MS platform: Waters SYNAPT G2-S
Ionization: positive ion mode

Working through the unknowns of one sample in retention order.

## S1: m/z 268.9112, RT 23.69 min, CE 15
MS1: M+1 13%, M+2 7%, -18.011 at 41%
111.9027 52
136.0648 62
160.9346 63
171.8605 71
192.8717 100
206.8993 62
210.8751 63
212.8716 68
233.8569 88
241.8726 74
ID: Unassigned.

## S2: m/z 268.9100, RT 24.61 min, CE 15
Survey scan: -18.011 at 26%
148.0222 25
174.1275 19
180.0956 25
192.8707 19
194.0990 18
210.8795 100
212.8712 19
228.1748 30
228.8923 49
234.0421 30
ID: Unknown.

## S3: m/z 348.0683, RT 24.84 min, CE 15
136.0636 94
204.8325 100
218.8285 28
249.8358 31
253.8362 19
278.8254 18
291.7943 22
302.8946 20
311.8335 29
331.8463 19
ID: Tentative composition C10H15N5O7P+. The call may need more than this one scan. Some main peaks are unassigned, so the spectrum may be mixed. The spectrum may be mixed.
